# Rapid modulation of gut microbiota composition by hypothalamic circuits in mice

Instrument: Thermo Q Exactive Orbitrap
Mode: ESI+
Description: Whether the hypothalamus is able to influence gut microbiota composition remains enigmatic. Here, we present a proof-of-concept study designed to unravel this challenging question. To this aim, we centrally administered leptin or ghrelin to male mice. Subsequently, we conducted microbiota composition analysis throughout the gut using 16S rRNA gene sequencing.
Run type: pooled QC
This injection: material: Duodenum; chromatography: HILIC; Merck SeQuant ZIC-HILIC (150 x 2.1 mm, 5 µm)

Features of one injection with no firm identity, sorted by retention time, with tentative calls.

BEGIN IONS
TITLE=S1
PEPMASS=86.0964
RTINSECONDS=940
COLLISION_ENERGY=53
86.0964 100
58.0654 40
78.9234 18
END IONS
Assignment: Likely formula C5H11N ([M+H]+, ion C5H12N+). This scan alone may not settle the call. Confidence 0.71.
Peak formulas, by exact mass: 58.0654: C3H8N+ (loss of C2H4); 86.0964: C5H12N+ (precursor)
Structure candidates for C5H11N [M+H]+, most likely first: Piperidine, C1CCNCC1 31%; 2-ethyl-3-methylaziridine, CCC1NC1C 11%; 2-ethyl-2-methylaziridine, CCC1(C)CN1 5%; not listed 53%

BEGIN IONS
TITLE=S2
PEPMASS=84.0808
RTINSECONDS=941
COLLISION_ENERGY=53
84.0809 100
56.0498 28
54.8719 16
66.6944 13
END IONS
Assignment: Composition C5H10N+; not identified further. This scan alone may not settle the call. The spectrum may be mixed.

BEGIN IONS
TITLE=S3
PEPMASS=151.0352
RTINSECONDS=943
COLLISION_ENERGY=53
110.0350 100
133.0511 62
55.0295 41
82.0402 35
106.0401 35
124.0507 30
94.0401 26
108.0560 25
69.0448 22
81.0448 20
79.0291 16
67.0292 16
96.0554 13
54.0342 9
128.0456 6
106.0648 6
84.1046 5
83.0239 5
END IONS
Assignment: Fragments with one fitting formula: 96.0554 C4H6N3+, 82.0402 C3H4N3+, 81.0448 C4H5N2+. The spectrum may be mixed.

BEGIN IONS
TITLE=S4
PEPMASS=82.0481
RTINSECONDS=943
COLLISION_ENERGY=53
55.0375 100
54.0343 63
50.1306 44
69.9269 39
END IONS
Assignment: Composition C4H5N2+; not identified further. What was isolated is the M+1 isotope of that ion.

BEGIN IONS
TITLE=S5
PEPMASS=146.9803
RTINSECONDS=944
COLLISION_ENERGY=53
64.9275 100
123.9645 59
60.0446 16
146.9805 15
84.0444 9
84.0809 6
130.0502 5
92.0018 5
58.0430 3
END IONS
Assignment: Reads as inorganic or metal-containing ion. Confidence 0.80.

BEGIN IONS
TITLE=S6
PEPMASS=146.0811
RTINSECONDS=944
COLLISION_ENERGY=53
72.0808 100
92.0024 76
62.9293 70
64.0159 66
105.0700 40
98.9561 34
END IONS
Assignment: Likely formula C6H11NO3 ([M+H]+, ion C6H12NO3+). Much of the strong signal is not assigned to this ion.

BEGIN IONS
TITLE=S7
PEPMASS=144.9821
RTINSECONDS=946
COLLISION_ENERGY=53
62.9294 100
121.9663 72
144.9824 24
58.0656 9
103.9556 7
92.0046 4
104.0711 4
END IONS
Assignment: Reads as inorganic or metal-containing ion. Confidence 0.80.

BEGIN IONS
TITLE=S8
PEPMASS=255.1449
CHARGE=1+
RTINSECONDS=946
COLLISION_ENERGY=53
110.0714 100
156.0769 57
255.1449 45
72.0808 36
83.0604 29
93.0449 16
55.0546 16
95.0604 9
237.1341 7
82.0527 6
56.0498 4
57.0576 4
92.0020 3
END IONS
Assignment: Likely valylhistidine, CC(C)C(N)C(=O)NC(Cc1cnc[nH]1)C(=O)O or a close isomer (C11H18N4O3, [M+H]+). Class: Carboxylic acids and derivatives. Confidence 0.73.
Peak formulas, by exact mass: 55.0546: C4H7+; 72.0808: C4H10N+; 83.0604: C4H7N2+; 93.0449: C5H5N2+; 95.0604: C5H7N2+; 110.0714: C5H8N3+; 156.0769: C6H10N3O2+ (loss of C5H9NO); 237.1341: C11H17N4O2+ (loss of H2O); 255.1449: C11H19N4O3+ (precursor)
Structure candidates for C11H18N4O3 [M+H]+, most likely first: valylhistidine, CC(C)C(N)C(=O)NC(Cc1cnc[nH]1)C(=O)O 73%; not listed 27%

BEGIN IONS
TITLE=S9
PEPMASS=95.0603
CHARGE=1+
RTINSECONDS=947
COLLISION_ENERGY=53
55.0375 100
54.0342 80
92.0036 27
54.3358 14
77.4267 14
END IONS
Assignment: Composition C5H7N2+; not identified further. May be an in-source fragment. Much of the strong signal is not assigned to this ion.

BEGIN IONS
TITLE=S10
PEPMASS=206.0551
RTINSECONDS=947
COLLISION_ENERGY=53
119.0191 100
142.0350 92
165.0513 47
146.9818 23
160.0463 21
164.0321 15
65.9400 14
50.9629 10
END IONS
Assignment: Composition C5H14NNaO4P+; not identified further. This scan alone may not settle the call.

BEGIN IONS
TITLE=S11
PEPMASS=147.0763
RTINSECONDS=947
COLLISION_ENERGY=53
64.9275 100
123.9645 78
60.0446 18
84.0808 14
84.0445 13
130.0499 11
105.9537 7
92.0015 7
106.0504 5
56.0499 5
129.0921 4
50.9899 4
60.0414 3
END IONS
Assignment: Composition C5H11N2O3+; not identified further. Much of the strong signal is not assigned to this ion. The spectrum may be mixed.

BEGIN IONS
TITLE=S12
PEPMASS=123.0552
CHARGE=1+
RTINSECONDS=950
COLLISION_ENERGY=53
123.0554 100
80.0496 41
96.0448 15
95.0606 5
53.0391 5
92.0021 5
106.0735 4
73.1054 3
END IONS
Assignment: Tentatively Nicotinamide, NC(=O)c1cccnc1 (C6H6N2O, [M+H]+). Class: Pyridines and derivatives. Confidence 0.62.
Peak formulas, by exact mass: 53.0391: C4H5+ (loss of C2H2N2O); 80.0496: C5H6N+ (loss of HNCO); 95.0606: C5H7N2+ (loss of CO); 96.0448: C5H6NO+ (loss of HCN); 123.0554: C6H7N2O+ (precursor)
Structure candidates for C6H6N2O [M+H]+, most likely first: Nicotinamide, NC(=O)c1cccnc1 62%; not listed 38%

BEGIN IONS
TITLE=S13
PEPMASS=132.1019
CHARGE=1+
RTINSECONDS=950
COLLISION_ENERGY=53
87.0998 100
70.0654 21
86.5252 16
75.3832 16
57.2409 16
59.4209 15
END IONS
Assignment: Composition C6H14NO2+; not identified further. This scan alone may not settle the call. Much of the strong signal is not assigned to this ion.

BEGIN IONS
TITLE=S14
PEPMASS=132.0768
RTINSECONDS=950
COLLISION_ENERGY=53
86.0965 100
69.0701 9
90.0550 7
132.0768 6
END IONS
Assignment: Composition C4H10N3O2+; not identified further. Much of the strong signal is not assigned to this ion. The spectrum may be mixed.

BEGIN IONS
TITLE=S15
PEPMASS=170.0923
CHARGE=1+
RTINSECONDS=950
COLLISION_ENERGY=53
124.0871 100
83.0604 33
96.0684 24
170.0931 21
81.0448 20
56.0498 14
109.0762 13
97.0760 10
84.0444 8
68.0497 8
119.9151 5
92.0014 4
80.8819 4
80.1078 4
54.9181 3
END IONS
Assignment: Likely 1-Methyl-L-histidine, Cn1cnc(CC(N)C(=O)O)c1 (C7H11N3O2, [M+H]+). Class: Carboxylic acids and derivatives. Confidence 0.88.
Peak formulas, by exact mass: 56.0498: C3H6N+; 68.0497: C4H6N+; 81.0448: C4H5N2+ from *c1cn(C)cn1; 83.0604: C4H7N2+ from *c1cn(C)cn1; 84.0444: C4H6NO+ (loss of C3H6N2O); 97.0760: C5H9N2+ from *Cc1cn(C)cn1; 109.0762: C6H9N2+ (loss of CH3NO2); 124.0871: C6H10N3+ (loss of CH2O2); 170.0931: C7H12N3O2+ (precursor)
Structure candidates for C7H11N3O2 [M+H]+, most likely first: 1-Methyl-L-histidine, Cn1cnc(CC(N)C(=O)O)c1 88%; not listed 12%
